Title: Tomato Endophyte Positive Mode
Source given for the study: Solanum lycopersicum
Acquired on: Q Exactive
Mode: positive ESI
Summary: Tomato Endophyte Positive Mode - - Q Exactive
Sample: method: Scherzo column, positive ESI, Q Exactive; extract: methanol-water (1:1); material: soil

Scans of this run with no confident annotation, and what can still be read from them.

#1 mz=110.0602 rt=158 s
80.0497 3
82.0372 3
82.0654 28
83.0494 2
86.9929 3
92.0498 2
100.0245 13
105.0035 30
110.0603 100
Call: Ion formula C6H8NO+; adduct and structure open.

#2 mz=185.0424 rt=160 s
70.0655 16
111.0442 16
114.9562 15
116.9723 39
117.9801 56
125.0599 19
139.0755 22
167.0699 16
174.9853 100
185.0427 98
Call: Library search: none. No formula scored well.

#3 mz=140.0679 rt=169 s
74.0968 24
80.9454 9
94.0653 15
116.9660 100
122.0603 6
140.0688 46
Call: Reads as inorganic or metal-containing ion. A better scan would help confirm this.

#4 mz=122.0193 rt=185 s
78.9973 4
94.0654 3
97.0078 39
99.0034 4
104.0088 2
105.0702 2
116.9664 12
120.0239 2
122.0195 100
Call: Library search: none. No formula scored well.

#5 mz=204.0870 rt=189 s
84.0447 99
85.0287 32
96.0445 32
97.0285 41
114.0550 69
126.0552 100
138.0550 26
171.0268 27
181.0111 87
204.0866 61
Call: Likely N-acetylglucosamine, CC(=O)NC1C(O)OC(CO)C(O)C1O or a close isomer (C8H15NO6, [M+H-H2O]+).
Chance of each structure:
  N-acetylglucosamine, CC(=O)NC1C(O)OC(CO)C(O)C1O as [M+H-H2O]+ 0.38
  N-Acetyl-D-Mannosamine, CC(=O)NC(C=O)C(O)C(O)C(O)CO as [M+H-H2O]+ 0.08
  CC1=NC2C(O1)OC(CO)C(O)C2O as [M+H]+ 0.05
  CC(=O)NC1C(O)C(O)OC(CO)C1O as [M+H-H2O]+ 0.03
  not listed 0.46
Annotated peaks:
  204.0866 C8H14NO5+ (precursor)
  138.0550 C7H8NO2+
  126.0552 C6H8NO2+
  114.0550 C5H8NO2+
  97.0285 C5H5O2+
  96.0445 C5H6NO+
  85.0287 C4H5O2+
  84.0447 C4H6NO+

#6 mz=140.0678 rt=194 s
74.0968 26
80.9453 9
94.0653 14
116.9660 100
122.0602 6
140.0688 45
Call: Reads as inorganic or metal-containing ion. A better scan would help confirm this.

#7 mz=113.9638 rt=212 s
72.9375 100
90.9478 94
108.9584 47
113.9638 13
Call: Likely iron adduct ion: FeC2H4NO+.

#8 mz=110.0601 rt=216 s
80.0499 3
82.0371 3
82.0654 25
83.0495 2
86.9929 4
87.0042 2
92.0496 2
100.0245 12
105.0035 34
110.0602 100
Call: Ion formula C6H8NO+; adduct and structure open.

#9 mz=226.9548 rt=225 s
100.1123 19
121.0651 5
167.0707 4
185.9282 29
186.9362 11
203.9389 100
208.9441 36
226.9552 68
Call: Reads as inorganic or metal-containing ion.

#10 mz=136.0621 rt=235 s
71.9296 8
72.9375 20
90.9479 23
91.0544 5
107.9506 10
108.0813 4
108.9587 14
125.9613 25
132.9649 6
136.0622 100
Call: Ion formula probably C5H6N5+.

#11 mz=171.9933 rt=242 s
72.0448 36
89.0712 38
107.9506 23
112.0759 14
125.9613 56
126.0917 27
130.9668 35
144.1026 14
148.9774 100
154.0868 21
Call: Likely iron adduct ion: FeC4H8N2O2+.

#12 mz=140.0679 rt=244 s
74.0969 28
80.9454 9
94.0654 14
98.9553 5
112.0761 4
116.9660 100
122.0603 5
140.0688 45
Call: Reads as inorganic or metal-containing ion. A better scan would help confirm this.

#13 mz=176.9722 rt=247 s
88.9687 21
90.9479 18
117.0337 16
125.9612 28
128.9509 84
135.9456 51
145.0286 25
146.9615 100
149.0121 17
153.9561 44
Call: Reads as inorganic or metal-containing ion.

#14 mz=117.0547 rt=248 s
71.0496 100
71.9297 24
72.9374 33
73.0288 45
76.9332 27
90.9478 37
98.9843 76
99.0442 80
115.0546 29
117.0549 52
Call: Likely formula C5H8O3 ([M+H]+, ion C5H9O3+).

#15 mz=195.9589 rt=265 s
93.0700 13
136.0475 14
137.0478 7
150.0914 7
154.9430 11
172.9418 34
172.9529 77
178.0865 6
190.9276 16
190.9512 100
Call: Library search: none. No formula scored well.

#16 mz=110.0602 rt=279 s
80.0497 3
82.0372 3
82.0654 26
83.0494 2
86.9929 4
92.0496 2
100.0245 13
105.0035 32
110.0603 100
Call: Ion formula C6H8NO+; adduct and structure open.

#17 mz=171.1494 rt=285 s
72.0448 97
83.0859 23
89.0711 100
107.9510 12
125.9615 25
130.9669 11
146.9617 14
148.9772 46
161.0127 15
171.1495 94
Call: Tentatively 3-Cyclohexyl-1,1-dimethylurea, CN(C)C(=O)NC1CCCCC1 or a related isomer (C9H18N2O, [M+H]+).
Chance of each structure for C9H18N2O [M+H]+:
  3-Cyclohexyl-1,1-dimethylurea, CN(C)C(=O)NC1CCCCC1 0.23
  not listed 0.77
Annotated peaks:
  171.1495 C9H19N2O+ (precursor)
  89.0711 C3H9N2O+
  83.0859 C6H11+
  72.0448 C3H6NO+

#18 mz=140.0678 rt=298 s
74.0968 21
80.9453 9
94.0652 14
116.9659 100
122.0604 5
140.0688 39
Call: Reads as inorganic or metal-containing ion. A better scan would help confirm this.

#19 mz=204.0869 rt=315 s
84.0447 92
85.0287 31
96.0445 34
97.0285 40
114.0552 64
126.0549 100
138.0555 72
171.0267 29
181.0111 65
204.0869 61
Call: Likely N-acetylglucosamine, CC(=O)NC1C(O)OC(CO)C(O)C1O or a close isomer (C8H15NO6, [M+H-H2O]+).
Chance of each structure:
  N-acetylglucosamine, CC(=O)NC1C(O)OC(CO)C(O)C1O as [M+H-H2O]+ 0.38
  N-Acetyl-D-Mannosamine, CC(=O)NC(C=O)C(O)C(O)C(O)CO as [M+H-H2O]+ 0.08
  CC1=NC2C(O1)OC(CO)C(O)C2O as [M+H]+ 0.05
  CC(=O)NC1C(O)C(O)OC(CO)C1O as [M+H-H2O]+ 0.03
  not listed 0.46
Annotated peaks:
  204.0869 C8H14NO5+ (precursor)
  138.0555 C7H8NO2+
  126.0549 C6H8NO2+
  114.0552 C5H8NO2+
  97.0285 C5H5O2+
  96.0445 C5H6NO+
  85.0287 C4H5O2+
  84.0447 C4H6NO+

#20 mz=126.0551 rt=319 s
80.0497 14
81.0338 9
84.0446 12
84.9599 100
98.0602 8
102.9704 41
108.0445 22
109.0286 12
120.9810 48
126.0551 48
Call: Ion formula C6H8NO2+; adduct and structure open. May be an in-source fragment. Much of the strong signal is not assigned to this ion.

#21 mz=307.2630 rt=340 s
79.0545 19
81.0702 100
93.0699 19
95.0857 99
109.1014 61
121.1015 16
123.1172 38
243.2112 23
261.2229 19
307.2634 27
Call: Likely formula C20H34O2 ([M+H]+, ion C20H35O2+).
Annotated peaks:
  307.2634 C20H35O2+ (precursor)
  261.2229 C18H29O+
  243.2112 C18H27+
  123.1172 C9H15+
  121.1015 C9H13+
  109.1014 C8H13+
  95.0857 C7H11+
  93.0699 C7H9+
  81.0702 C6H9+
  79.0545 C6H7+

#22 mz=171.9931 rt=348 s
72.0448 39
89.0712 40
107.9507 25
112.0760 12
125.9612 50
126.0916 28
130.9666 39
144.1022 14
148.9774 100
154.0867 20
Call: Likely iron adduct ion: FeC4H8N2O2+.

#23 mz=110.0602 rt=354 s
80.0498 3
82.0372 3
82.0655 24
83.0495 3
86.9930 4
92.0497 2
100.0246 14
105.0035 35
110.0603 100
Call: Ion formula C6H8NO+; adduct and structure open.

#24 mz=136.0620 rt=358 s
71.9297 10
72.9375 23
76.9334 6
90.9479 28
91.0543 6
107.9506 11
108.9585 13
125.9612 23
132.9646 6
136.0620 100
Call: Ion formula probably C5H6N5+.

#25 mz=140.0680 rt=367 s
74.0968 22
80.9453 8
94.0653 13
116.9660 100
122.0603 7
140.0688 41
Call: Reads as inorganic or metal-containing ion. A better scan would help confirm this.

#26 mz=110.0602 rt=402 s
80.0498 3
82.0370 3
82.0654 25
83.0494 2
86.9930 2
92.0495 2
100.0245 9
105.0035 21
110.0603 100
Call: Ion formula C6H8NO+; adduct and structure open.

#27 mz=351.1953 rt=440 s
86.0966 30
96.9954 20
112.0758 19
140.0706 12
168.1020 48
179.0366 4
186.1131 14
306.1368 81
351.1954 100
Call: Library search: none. Tentative formulas, best first: C15H31N2O5S+ (94% of fragment height). Losses from the precursor: C2H7N to 306.1368. Fragments with one fitting formula: 86.0966 C5H12N+. Possible markers: 86.0966 (leucine or isoleucine immonium).

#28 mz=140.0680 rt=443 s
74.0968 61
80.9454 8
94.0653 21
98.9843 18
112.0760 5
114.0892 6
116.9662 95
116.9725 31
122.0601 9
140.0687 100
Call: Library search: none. No formula scored well.

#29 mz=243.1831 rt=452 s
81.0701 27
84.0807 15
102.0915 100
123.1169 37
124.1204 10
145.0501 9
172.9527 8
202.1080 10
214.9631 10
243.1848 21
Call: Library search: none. No formula scored well. Fragments with one fitting formula: 123.1169 C9H15+, 84.0807 C5H10N+, 81.0701 C6H9+. Possible markers: 84.0807 (lysine or pipecolate immonium).

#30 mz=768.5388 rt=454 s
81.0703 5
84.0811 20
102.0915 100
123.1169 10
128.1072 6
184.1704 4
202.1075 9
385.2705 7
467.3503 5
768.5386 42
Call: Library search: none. No formula scored well. Fragments with one fitting formula: 123.1169 C9H15+, 84.0811 C5H10N+, 81.0703 C6H9+. Possible markers: 84.0811 (lysine or pipecolate immonium).

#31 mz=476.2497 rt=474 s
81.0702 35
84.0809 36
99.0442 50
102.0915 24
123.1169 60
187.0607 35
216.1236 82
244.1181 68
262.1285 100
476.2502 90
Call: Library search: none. Tentative formulas, best first: C22H38NO10+ (96% of fragment height). Under C22H38NO10+: assigned ions: 262.1285 C11H20NO6+, 244.1181 C11H18NO5+, 216.1236 C10H18NO4+, 187.0607 C8H11O5+, 123.1169 C9H15+, 99.0442 C5H7O2+, 81.0702 C6H9+.

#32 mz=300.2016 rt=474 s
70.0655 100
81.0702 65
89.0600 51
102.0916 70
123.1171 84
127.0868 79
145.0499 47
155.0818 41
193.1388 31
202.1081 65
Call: Ion formula probably C12H30NO7+.
Annotated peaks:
  202.1081 C9H16NO4+
  145.0499 C6H9O4+
  123.1171 C9H15+
  102.0916 C5H12NO+
  89.0600 C4H9O2+
  81.0702 C6H9+
  70.0655 C4H8N+

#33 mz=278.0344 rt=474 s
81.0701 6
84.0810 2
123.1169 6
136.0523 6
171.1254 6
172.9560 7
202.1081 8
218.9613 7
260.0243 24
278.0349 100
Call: Likely formula C11H13Cl2NO3 ([M+H]+, ion C11H14Cl2NO3+).
Chance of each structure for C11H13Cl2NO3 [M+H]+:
  Furilazole, CC1(C)OC(c2ccco2)CN1C(=O)C(Cl)Cl 0.32
  not listed 0.68
Annotated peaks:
  278.0349 C11H14Cl2NO3+ (precursor)
  260.0243 C11H12Cl2NO2+
  218.9613 C8H5Cl2O3+
  172.9560 C7H3Cl2O+
  136.0523 C5H11ClNO+
  84.0810 C5H10N+
  81.0701 C6H9+

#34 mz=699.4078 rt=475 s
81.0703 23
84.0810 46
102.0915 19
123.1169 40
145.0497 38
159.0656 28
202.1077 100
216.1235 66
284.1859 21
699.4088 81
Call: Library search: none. Tentative formulas, best first: C35H59N2O12+ (100% of fragment height). Fragments with one fitting formula: 123.1169 C9H15+, 84.0810 C5H10N+, 81.0703 C6H9+. Possible markers: 84.0810 (lysine or pipecolate immonium).
